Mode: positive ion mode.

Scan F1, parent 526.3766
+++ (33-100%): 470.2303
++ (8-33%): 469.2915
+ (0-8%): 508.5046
Best ion formula, uncertain: C26H55NO7P+. What was isolated is the M+2 isotope of that ion. RT 25.3 min.

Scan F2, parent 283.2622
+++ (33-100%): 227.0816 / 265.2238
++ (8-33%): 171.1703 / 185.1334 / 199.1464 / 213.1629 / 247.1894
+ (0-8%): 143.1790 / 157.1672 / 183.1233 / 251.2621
Ion formula C18H35O2+; adduct and structure open. A better scan would help confirm this. Some main peaks are unassigned, so the spectrum may be mixed. RT 25.1 min.

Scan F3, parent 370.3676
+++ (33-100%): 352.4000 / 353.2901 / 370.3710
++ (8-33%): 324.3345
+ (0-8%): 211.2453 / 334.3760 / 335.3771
Ion formula C23H48NO2+; adduct and structure open. A better scan would help confirm this. Some main peaks are unassigned, so the spectrum may be mixed. RT 25.3 min.

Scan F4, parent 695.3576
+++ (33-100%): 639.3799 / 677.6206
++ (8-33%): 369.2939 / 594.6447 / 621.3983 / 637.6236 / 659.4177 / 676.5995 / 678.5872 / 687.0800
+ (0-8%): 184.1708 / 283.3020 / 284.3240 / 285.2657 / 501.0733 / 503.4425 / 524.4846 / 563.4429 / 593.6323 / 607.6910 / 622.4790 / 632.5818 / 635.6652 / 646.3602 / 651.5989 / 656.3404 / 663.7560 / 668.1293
Best ion formula, uncertain: C35H57N2O8P2+. Another ion of the same compound would help confirm this. RT 24.6 min.

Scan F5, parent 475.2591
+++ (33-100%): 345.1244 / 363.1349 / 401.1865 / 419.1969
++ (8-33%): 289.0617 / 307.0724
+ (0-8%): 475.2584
Neutral losses: C4H8 to 419.1969. Candidate ion formulas, none certain: C27H40O5P+ 0.45; C29H35N2O4+ 0.33. RT 25.2 min.

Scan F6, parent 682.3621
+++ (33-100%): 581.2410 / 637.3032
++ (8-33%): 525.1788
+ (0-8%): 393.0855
Neutral losses: C2H7N to 637.3032. Candidate ion formulas, none certain: C31H56NO15+ 0.36. RT 24.8 min.

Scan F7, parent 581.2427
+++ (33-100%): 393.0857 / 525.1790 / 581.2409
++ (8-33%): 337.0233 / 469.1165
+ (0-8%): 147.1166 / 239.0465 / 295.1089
Neutral losses: C4H8 to 525.1790. Fragments with one fitting formula: 147.1166 C11H15+. RT 25.7 min.

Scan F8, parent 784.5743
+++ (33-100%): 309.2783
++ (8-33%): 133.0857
Ion C40H82NO13+, likely [M+NH4]+ of C40H78O13; structure open. RT 25.1 min.
Ranked candidates for C40H78O13 [M+NH4]+: CCCCCCCCC=CCCCCCCCC(=O)OCCOCCOCCOCCOCCOCCOCCOCCOCCOCCOCCO (in silico): 0.18; not listed: 0.82

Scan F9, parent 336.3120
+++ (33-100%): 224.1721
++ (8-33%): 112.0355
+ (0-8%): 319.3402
Ion formula C19H38N5+; adduct and structure open. A better scan would help confirm this. Some main peaks are unassigned, so the spectrum may be mixed. RT 24.5 min.

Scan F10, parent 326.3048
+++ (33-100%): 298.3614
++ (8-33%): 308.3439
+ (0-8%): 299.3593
Ion formula C20H40NO2+; adduct and structure open. Some main peaks are unassigned, so the spectrum may be mixed. RT 25.5 min.

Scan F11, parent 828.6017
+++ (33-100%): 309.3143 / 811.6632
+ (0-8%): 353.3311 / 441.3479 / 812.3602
Ion formula C42H86NO14+; adduct and structure open. A better scan would help confirm this. Some main peaks are unassigned, so the spectrum may be mixed. RT 24.9 min.

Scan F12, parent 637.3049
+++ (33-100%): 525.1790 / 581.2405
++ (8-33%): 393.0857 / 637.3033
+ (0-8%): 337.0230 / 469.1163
Neutral losses: C4H8 to 581.2405. Best ion formula, uncertain: C33H51O8P2+. Another ion of the same compound would help confirm this. RT 24.6 min.

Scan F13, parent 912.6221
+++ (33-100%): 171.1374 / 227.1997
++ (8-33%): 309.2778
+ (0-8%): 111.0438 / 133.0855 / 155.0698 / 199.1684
Best ion formula, uncertain: C46H90NO16+. RT 25.3 min.

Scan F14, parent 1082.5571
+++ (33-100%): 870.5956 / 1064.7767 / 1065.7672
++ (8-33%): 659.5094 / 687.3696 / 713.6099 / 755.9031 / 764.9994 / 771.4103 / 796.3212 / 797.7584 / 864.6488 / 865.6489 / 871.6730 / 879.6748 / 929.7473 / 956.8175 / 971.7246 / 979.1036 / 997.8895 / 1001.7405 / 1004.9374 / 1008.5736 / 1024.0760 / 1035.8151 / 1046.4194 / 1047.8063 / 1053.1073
Best ion formula, uncertain: C51H86NO23+. What was isolated is the M+2 isotope of that ion. RT 25.2 min.

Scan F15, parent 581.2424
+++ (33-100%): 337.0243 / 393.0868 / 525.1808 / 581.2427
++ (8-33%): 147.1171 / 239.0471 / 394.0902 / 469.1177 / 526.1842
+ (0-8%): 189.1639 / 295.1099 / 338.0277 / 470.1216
Neutral losses: C4H8 to 525.1808. Fragments with one fitting formula: 147.1171 C11H15+. RT 24.6 min.

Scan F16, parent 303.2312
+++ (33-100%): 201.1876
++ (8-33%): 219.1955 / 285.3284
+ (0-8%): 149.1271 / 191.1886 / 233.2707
Ion formula C20H31O2+; adduct and structure open. A better scan would help confirm this. Some main peaks are unassigned, so the spectrum may be mixed. RT 24.7 min.

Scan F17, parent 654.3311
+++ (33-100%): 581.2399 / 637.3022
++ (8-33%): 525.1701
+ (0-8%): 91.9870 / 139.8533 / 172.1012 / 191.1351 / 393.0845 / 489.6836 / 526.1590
Neutral losses: NH3 to 637.3022. Best ion formula, uncertain: C33H54NO8P2+. RT 24.6 min.
Ranked candidates for C33H50O8P2 [M+NH4]+: CC(C)(C)c1ccc(OP2(=O)OCC3(CO2)COP(=O)(Oc2ccc(C(C)(C)C)cc2C(C)(C)C)OC3)c(C(C)(C)C)c1: 0.17; not listed: 0.83

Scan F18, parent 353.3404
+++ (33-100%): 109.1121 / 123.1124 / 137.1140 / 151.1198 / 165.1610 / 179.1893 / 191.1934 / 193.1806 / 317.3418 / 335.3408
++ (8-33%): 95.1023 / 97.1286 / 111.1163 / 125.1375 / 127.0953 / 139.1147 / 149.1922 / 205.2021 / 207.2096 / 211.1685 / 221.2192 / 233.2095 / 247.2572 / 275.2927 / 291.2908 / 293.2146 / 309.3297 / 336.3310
Neutral losses: C6H6 to 275.2927. Ion formula C23H45O2+; adduct and structure open. A better scan would help confirm this. Some main peaks are unassigned, so the spectrum may be mixed. RT 25.1 min.

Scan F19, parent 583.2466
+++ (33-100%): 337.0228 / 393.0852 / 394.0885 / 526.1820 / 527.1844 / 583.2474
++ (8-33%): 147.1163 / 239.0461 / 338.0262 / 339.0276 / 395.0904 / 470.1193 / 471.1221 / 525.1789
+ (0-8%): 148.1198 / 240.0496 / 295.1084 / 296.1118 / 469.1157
Neutral losses: C4H8 to 527.1844. Fragments with one fitting formula: 147.1163 C11H15+. RT 25.0 min.

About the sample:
Species: Homo sapiens
Instrument: LTQ Orbitrap Velos
Preparation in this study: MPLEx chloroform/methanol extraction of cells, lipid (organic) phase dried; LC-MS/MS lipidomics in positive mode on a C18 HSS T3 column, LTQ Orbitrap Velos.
Sample: method: lipidomics LC-MS/MS, HSST3 column, positive mode; material: primary lung fibroblasts; time: 36 h; treatment: icMERS-CoV infection
Title: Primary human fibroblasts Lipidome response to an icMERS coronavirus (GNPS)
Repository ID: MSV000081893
